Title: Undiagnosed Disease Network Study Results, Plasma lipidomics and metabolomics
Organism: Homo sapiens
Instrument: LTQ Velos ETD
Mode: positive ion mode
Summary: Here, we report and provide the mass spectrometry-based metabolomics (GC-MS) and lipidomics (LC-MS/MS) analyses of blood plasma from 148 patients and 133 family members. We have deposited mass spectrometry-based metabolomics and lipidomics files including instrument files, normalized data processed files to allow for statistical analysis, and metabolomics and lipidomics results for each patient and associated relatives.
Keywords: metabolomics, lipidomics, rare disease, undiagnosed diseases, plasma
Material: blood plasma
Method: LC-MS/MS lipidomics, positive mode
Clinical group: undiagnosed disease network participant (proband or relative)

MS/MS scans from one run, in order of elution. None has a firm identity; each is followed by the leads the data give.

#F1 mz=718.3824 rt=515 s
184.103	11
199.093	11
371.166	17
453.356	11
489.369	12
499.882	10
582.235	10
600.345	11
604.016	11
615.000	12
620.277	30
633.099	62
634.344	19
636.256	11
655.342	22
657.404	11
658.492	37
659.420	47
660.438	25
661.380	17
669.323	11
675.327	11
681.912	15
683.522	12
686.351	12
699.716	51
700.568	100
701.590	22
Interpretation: Ion formula probably C35H62NO10P2+. This ion alone may not settle the call. Some main peaks are unassigned, so the spectrum may be mixed.

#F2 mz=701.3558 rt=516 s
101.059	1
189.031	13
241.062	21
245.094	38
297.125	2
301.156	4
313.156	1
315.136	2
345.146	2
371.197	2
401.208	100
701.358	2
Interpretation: Ion formula probably C35H59O10P2+. Estimated probability 0.75.
Peak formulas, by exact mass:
189.031 = C7H10O4P+
241.062 = C11H14O4P+
245.094 = C11H18O4P+
401.208 = C20H34O6P+
701.358 = C35H59O10P2+ precursor

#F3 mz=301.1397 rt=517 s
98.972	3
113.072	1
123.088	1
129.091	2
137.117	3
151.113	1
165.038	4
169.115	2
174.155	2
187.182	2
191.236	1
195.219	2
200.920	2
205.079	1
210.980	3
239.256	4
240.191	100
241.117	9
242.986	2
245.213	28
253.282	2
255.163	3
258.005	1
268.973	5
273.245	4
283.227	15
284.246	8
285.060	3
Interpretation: Composition C16H22NaO4+; not identified further. This ion alone may not settle the call.

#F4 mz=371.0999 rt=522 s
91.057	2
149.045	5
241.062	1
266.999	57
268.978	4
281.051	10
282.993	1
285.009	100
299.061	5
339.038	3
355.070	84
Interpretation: Likely siloxane background ion. A better scan would help confirm this. Estimated probability 0.93.

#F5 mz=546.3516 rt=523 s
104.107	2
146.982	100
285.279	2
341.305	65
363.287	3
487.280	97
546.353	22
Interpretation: Probably LPC 18:0, C26H54NO7P, as [M+Na]+. Estimated probability 0.74.
Peak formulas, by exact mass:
146.982 = C2H5NaO4P+
341.305 = C21H41O3+
487.280 = C23H45NaO7P+
546.353 = C26H54NNaO7P+ precursor

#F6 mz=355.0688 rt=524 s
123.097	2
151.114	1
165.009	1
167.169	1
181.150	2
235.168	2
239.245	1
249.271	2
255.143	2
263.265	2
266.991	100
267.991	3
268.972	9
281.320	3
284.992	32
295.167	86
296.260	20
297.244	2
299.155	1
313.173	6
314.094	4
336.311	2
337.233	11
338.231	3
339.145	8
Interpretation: Likely siloxane background ion. A better scan would help confirm this. Estimated probability 0.93.

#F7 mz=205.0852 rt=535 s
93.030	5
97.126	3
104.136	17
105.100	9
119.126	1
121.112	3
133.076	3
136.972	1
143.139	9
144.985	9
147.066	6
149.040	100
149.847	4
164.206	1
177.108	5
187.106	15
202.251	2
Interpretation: Ion formula probably C12H13O3+. A better scan would help confirm this. Some main peaks are unassigned, so the spectrum may be mixed.

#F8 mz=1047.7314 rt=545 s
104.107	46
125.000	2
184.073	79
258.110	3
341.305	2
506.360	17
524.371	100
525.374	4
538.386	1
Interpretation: Composition C52H109N2O14P2+; not identified further. Estimated probability 0.99.
Peak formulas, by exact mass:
104.107 = C5H14NO+
184.073 = C5H15NO4P+

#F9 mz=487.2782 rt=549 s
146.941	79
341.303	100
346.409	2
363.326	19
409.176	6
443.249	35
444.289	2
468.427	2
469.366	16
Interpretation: Ion formula probably C23H45NaO7P+. A better scan would help confirm this.

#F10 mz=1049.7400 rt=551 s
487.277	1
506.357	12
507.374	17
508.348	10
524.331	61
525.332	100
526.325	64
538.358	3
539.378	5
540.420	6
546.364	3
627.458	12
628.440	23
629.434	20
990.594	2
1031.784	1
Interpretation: Ion formula probably C52H109N2O14P2+. What was isolated is the M+2 isotope of that ion.

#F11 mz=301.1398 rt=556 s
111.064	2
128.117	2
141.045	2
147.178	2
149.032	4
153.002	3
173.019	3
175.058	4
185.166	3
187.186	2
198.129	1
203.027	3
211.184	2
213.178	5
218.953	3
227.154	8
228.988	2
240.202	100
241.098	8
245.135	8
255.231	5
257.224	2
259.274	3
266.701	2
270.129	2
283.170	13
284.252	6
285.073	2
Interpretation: Ion formula probably C16H22NaO4+. A better scan would help confirm this.

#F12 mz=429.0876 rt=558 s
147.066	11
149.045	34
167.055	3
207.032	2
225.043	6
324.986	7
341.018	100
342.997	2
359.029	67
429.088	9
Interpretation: Likely siloxane background ion. Estimated probability 0.95.

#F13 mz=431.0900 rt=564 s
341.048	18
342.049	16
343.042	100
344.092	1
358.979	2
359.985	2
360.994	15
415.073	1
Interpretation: Likely inorganic or metal-containing ion. A better scan would help confirm this. Estimated probability 0.78.

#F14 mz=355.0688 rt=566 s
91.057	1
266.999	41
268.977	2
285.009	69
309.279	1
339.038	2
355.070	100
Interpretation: Likely siloxane background ion. Estimated probability 0.95.

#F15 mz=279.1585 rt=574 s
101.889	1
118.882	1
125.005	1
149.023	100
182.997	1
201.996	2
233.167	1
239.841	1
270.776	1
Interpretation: Likely formula C16H22O4 ([M+H]+, ion C16H23O4+). Likely class: Benzene and substituted derivatives. Estimated probability 0.80.
Peak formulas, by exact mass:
149.023 = C8H5O3+
Possible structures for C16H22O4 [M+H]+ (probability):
Diisobutyl phthalate, CC(C)COC(=O)c1ccccc1C(=O)OCC(C)C: 0.29
Dibutyl phthalate, CCCCOC(=O)c1ccccc1C(=O)OCCCC: 0.08
Octyl hydrogen phthalate, CCCCCCCCOC(=O)c1ccccc1C(=O)O: 0.06
not listed: 0.57

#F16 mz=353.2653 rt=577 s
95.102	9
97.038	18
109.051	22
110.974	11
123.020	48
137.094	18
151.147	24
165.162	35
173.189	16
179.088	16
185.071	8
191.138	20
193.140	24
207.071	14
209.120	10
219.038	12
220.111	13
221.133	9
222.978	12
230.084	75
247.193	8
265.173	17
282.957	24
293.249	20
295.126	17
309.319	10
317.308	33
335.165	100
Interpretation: By mass alone: 173.189 C11H25O+, 109.051 C4H5N4+.

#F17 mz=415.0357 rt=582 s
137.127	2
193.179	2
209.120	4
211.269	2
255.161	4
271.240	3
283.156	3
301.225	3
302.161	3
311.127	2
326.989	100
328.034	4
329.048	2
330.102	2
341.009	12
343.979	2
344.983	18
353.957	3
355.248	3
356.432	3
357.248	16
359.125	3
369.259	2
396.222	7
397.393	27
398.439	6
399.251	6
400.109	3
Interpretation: Likely inorganic or metal-containing ion. A better scan would help confirm this. Estimated probability 0.78.

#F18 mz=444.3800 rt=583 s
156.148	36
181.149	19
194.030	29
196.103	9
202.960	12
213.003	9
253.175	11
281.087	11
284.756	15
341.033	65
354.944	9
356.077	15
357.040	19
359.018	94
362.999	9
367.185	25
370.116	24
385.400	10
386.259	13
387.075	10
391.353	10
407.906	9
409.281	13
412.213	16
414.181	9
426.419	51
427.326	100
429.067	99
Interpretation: Ion formula probably C24H50N3O4+. A better scan would help confirm this. Some main peaks are unassigned, so the spectrum may be mixed.

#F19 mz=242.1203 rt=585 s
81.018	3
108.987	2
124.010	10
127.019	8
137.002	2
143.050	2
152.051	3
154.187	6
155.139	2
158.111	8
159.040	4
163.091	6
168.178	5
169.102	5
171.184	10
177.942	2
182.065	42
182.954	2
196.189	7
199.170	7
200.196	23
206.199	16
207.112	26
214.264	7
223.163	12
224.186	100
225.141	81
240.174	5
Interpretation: Ion formula probably C12H20NO2S+. A better scan would help confirm this. Some main peaks are unassigned, so the spectrum may be mixed.
